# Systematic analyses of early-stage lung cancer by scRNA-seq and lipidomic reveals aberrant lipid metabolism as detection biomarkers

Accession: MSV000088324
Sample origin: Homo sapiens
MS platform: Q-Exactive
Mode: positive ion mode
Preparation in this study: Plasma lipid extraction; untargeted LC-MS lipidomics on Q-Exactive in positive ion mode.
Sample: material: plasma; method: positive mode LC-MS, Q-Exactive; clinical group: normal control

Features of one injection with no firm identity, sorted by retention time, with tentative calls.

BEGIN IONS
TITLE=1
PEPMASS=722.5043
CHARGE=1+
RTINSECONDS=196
89.061 100 C4H9O2+
133.086 51 C6H13O3+
722.506 44 C37H72NO12+ (precursor)
71.086 34 C5H11+
705.481 22 C37H69O12+ loss of NH3
121.065 21 C8H9O+
291.232 21 C19H31O2+
87.045 20 C4H7O2+
247.206 19 C17H27O+
85.102 19 C6H13+
END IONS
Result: Tentatively CCCCCCCCCc1ccc(OCCOCCOCCOCCOCCOCCOCCOCCOCCOCCOCCO)cc1 or a related isomer (C37H68O12, [M+NH4]+). Confidence 0.52.
Candidates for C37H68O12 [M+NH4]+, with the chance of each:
- CCCCCCCCCc1ccc(OCCOCCOCCOCCOCCOCCOCCOCCOCCOCCOCCO)cc1, p=0.37
- CCCCCCC(C)(C)c1ccc(OCCOCCOCCOCCOCCOCCOCCOCCOCCOCCOCCO)cc1, p=0.11
- CCC(C)CCC(CC)c1ccc(OCCOCCOCCOCCOCCOCCOCCOCCOCCOCCOCCO)cc1, p=0.06
- none of these, p=0.46

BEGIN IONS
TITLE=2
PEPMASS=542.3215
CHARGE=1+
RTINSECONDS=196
104.108 100 C5H14NO+
542.323 55 C26H50NNaO7P+ (precursor)
483.250 49 C23H41NaO7P+ loss of C3H9N
146.982 22 C2H5NaO4P+
86.097 21 C5H12N+
484.253 10
337.275 6
81.071 4
105.111 4
71.074 2
END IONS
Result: Ion C26H50NNaO7P+, likely [M+Na]+ of C26H50NO7P; structure open. Confidence 0.95.

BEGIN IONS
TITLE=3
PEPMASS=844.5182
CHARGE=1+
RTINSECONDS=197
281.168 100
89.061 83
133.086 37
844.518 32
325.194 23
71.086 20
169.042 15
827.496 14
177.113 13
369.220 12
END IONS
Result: Losses from the precursor: NH3 to 827.496. Low-mass fragments fit 89.061 C4H9O2+, 71.086 C5H11+. Often a marker: 89.061 (polyethylene glycol unit); isomers are possible.

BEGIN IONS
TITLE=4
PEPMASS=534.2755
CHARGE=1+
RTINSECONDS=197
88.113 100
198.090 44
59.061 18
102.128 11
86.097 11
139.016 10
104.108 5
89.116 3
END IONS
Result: Low-mass fragments fit 102.128 C6H16N+, 88.113 C5H14N+, 86.097 C5H12N+, 59.061 C2H7N2+.

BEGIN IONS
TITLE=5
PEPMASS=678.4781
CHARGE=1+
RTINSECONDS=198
89.061 100 C4H9O2+
133.086 52 C6H13O3+
678.481 48 C35H68NO11+ (precursor)
71.086 35 C5H11+
661.455 34 C35H65O11+ loss of NH3
291.233 27 C19H31O2+
247.206 23 C17H27O+
87.045 21 C4H7O2+
121.065 20 C8H9O+
85.102 19 C6H13+
END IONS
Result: Tentatively CC(C)CCCCCCc1ccc(OCCOCCOCCOCCOCCOCCOCCOCCOCCOCCO)cc1 or a related isomer (C35H64O11, [M+NH4]+). Confidence 0.52.
Candidates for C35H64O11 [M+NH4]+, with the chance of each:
- CCCCCCCCCc1ccc(OCCOCCOCCOCCOCCOCCOCCOCCOCCOCCO)cc1, p=0.29
- CCCCCCC(C)(C)c1ccc(OCCOCCOCCOCCOCCOCCOCCOCCOCCOCCO)cc1, p=0.14
- CC(C)C(C)CC(C)(C)c1ccc(OCCOCCOCCOCCOCCOCCOCCOCCOCCOCCO)cc1, p=0.06
- CC(C)CCCCCCc1ccc(OCCOCCOCCOCCOCCOCCOCCOCCOCCOCCO)cc1, p=0.03
- none of these, p=0.48

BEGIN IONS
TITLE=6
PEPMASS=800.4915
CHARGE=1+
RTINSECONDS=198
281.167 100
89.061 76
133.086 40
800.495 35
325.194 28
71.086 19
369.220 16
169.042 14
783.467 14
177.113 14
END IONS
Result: Losses from the precursor: NH3 to 783.467. Low-mass fragments fit 89.061 C4H9O2+, 71.086 C5H11+. Often a marker: 89.061 (polyethylene glycol unit); isomers are possible.

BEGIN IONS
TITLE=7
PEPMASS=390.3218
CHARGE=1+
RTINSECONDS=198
149.024 100
355.285 94 C21H39O4+ loss of H2O + NH3
71.086 32 C5H11+
95.086 24 C7H11+
81.071 20 C6H9+
155.143 18 C10H19O+
356.288 15
57.071 13 C4H9+
83.086 13 C6H11+
109.102 12 C8H13+
END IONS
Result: Ion C21H44NO5+, likely [M+NH4]+ of C21H40O5; structure open. Confidence 0.99.

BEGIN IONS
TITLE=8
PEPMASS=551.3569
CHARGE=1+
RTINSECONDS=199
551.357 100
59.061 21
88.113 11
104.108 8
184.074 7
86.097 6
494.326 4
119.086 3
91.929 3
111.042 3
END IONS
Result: Low-mass fragments fit 104.108 C5H14NO+, 88.113 C5H14N+, 86.097 C5H12N+, 59.061 C2H7N2+. Often a marker: 104.108 (choline); isomers are possible.

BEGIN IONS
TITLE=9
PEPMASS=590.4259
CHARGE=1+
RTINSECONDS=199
89.060 100
133.086 53
573.401 52 C31H57O9+ loss of NH3
71.086 43 C5H11+
590.427 38 C31H60NO9+ (precursor)
291.232 25 C19H31O2+
121.065 24 C8H9O+
85.102 23 C6H13+
247.206 23 C17H27O+
574.403 15
END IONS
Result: Tentatively CCCCCCCCCc1ccc(OCCOCCOCCOCCOCCOCCOCCOCCO)cc1 or a related isomer (C31H56O9, [M+NH4]+). Confidence 0.51.
Candidates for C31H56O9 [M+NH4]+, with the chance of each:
- CCCCCCCCCc1ccc(OCCOCCOCCOCCOCCOCCOCCOCCO)cc1, p=0.30
- CCCCCCC(C)(C)c1ccc(OCCOCCOCCOCCOCCOCCOCCOCCO)cc1, p=0.15
- CCC(C)CCC(CC)c1ccc(OCCOCCOCCOCCOCCOCCOCCOCCO)cc1, p=0.03
- none of these, p=0.52

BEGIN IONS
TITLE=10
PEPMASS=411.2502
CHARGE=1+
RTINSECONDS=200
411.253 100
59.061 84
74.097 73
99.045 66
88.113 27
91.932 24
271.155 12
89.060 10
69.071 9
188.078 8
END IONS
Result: Ion formula C21H40KO5+; adduct and structure open. This ion alone may not settle the call. Much of the strong signal is not assigned to this ion.

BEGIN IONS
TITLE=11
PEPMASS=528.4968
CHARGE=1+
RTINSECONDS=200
59.061 100
71.086 67 C5H11+
57.071 49 C4H9+
85.102 47 C6H13+
387.290 42
88.113 41
311.259 23
129.055 23 C6H9O3+
111.045 21 C6H7O2+
101.061 21 C5H9O2+
END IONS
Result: Ion formula C32H66NO4+; adduct and structure open. Likely class: Fatty Acyls. Confidence 0.98.

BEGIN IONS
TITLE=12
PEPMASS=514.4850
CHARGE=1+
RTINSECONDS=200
59.061 100
71.086 73 C5H11+
57.071 64 C4H9+
85.102 51 C6H13+
129.055 38 C6H9O3+
101.060 36 C5H9O2+
111.045 31 C6H7O2+
147.066 27 C6H11O4+
297.243 22
497.459 19 C31H61O4+ loss of NH3
END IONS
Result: Ion C31H64NO4+, likely [M+NH4]+ of C31H60O4; structure open. Likely class: Fatty Acyls. Confidence 0.97.
Candidates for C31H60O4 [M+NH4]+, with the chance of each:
- 1-O-dodecyl 6-O-tridecyl hexanedioate, CCCCCCCCCCCCCOC(=O)CCCCC(=O)OCCCCCCCCCCCC, p=0.11
- CC(C)CCCCCCCCCCOC(=O)CCCCC(=O)OCCCCCCCCCC(C)C (in silico), p=0.04
- none of these, p=0.85

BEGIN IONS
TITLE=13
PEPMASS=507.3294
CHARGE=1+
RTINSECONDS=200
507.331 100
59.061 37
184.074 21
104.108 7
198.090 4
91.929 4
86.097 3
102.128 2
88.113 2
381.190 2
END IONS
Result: Low-mass fragments fit 104.108 C5H14NO+, 102.128 C6H16N+, 88.113 C5H14N+, 86.097 C5H12N+, 59.061 C2H7N2+. Often a marker: 104.108 (choline); isomers are possible.

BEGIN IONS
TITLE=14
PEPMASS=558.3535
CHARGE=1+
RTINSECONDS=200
198.089 100 C6H17NO4P+
104.108 84 C5H14NO+
59.061 75
86.097 47 C5H12N+
139.016 29 C3H8O4P+
88.113 16 C5H14N+
60.082 9 C3H10N+
499.222 7
74.097 4
91.929 4
END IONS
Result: Tentatively the lipid LPC 21:4 (C29H52NO7P, [M+H]+). Confidence 0.69.

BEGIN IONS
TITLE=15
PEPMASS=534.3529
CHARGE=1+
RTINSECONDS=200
88.113 100 C5H14N+
198.090 92 C6H17NO4P+
59.061 64
102.128 35 C6H16N+
139.016 24 C3H8O4P+
86.097 24 C5H12N+
534.356 23 C27H53NO7P+ (precursor)
119.086 19 C9H11+
104.107 9 C5H14NO+
60.082 7 C3H10N+
END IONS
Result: Ion formula probably C27H53NO7P+. Confidence 0.61.
Candidates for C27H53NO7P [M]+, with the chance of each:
- CCCCCC=CCC=CCCCCCCCC(=O)OCC(O)COP(=O)(OC)OCC[N+](C)(C)C (in silico), p=0.10
- CCCCCC=CCC=CCCCCCCCC(=O)OC(CO)COP(=O)(OC)OCC[N+](C)(C)C (in silico), p=0.03
- none of these, p=0.87

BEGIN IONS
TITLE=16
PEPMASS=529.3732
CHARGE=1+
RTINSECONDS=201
59.061 100
71.086 48 C5H11+
88.113 39
57.071 34 C4H9+
89.061 29
85.102 29 C6H13+
129.055 17 C6H9O3+
133.087 16
101.060 14 C5H9O2+
311.258 13 C19H35O3+
END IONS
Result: Ion formula probably C29H53O8+. Confidence 0.81.

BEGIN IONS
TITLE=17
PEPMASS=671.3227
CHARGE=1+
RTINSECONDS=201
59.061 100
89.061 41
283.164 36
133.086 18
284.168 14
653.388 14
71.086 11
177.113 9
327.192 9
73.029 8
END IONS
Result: Low-mass fragments fit 89.061 C4H9O2+, 73.029 C3H5O2+, 71.086 C5H11+, 59.061 C2H7N2+. Often a marker: 89.061 (polyethylene glycol unit); isomers are possible.

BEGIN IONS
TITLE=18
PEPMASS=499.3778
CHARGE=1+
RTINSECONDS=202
59.061 100 C2H7N2+
147.081 35 C10H11O+
57.071 14 C4H9+
71.087 11 C5H11+
184.074 8
85.102 8 C6H13+
129.055 6 C6H9O3+
457.233 5
88.113 5 C5H14N+
153.091 5 C9H13O2+
END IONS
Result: Ion formula probably C27H51N2O6+. This spectrum alone may not be enough to confirm it. Confidence 0.50.

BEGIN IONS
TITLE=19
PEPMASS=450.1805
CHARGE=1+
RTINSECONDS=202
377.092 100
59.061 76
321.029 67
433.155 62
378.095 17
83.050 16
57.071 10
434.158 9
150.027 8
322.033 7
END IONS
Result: Losses from the precursor: NH3 to 433.155. Low-mass fragments fit 59.061 C2H7N2+, 57.071 C4H9+.

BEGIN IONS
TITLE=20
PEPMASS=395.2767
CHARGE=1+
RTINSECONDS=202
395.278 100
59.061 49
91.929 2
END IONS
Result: Ion formula C21H40NaO5+; adduct and structure open. This ion alone may not settle the call.

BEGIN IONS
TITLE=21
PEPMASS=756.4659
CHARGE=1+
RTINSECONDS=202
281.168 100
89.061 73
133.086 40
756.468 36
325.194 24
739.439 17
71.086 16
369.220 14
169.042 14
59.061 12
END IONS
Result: Losses from the precursor: NH3 to 739.439. Low-mass fragments fit 89.061 C4H9O2+, 71.086 C5H11+, 59.061 C2H7N2+. Often a marker: 89.061 (polyethylene glycol unit); isomers are possible. Ranked ion formulas (unconfirmed): C38H66N3O12+, score 0.42.

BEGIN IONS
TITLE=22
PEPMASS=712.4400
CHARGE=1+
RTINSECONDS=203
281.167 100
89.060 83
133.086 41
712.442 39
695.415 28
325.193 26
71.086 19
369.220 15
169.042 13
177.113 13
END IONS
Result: Losses from the precursor: NH3 to 695.415. Low-mass fragments fit 89.060 C4H9O2+, 71.086 C5H11+. Often a marker: 89.060 (polyethylene glycol unit); isomers are possible. Ranked ion formulas (unconfirmed): C36H62N3O11+, score 0.38; C34H67NO12P+, score 0.15.

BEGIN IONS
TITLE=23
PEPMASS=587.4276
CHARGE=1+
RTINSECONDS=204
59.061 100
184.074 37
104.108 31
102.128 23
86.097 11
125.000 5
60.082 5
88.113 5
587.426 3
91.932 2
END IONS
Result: Low-mass fragments fit 104.108 C5H14NO+, 102.128 C6H16N+, 86.097 C5H12N+, 59.061 C2H7N2+. Often a marker: 104.108 (choline); isomers are possible.

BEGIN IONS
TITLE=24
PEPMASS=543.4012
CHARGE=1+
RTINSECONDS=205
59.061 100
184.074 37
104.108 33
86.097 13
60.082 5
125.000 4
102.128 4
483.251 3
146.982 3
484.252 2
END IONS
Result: Low-mass fragments fit 104.108 C5H14NO+, 86.097 C5H12N+, 60.082 C3H10N+, 59.061 C2H7N2+. Often a marker: 104.108 (choline); isomers are possible.

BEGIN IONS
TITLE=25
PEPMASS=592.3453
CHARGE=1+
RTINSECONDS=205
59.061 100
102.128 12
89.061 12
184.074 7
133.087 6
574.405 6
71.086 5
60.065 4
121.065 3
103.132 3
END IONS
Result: Low-mass fragments fit 102.128 C6H16N+, 89.061 C4H9O2+, 71.086 C5H11+, 59.061 C2H7N2+.

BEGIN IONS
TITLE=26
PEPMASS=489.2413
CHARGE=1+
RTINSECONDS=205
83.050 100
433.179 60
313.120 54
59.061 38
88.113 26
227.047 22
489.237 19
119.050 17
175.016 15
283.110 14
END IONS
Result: Losses from the precursor: C4H8 to 433.179. Low-mass fragments fit 88.113 C5H14N+, 59.061 C2H7N2+.

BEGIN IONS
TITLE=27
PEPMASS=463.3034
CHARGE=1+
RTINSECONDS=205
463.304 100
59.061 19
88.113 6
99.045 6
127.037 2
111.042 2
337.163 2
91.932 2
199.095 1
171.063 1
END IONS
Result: Ion formula C25H44NaO6+; adduct and structure open. This ion alone may not settle the call.

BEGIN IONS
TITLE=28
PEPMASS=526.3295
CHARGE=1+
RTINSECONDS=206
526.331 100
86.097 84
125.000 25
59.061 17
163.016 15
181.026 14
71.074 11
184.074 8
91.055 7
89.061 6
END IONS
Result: Low-mass fragments fit 91.055 C7H7+, 89.061 C4H9O2+, 86.097 C5H12N+, 59.061 C2H7N2+.

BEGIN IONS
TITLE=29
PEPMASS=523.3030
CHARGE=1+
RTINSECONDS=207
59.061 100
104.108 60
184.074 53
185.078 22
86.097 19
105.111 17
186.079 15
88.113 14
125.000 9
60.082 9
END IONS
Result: Low-mass fragments fit 104.108 C5H14NO+, 88.113 C5H14N+, 86.097 C5H12N+, 60.082 C3H10N+, 59.061 C2H7N2+. Often a marker: 104.108 (choline); isomers are possible.

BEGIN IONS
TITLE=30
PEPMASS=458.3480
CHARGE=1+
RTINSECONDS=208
315.181 100 C16H27O6+
89.061 90
441.322 80 C25H45O6+ loss of NH3
121.065 75 C8H9O+
71.086 48 C5H11+
133.086 48
165.092 36 C10H13O2+
85.102 27 C6H13+
442.326 21
247.206 16 C17H27O+
END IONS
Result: Tentatively CCCCCCCCCc1ccc(OCCOCCOCCOCCOCCO)cc1 or a related isomer (C25H44O6, [M+NH4]+). Likely class: Benzene and substituted derivatives. Confidence 0.51.
Candidates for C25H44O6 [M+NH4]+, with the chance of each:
- CCCCCCC(C)(C)c1ccc(OCCOCCOCCOCCOCCO)cc1, p=0.28
- CCCCCCCCCc1ccc(OCCOCCOCCOCCOCCO)cc1, p=0.14
- none of these, p=0.58
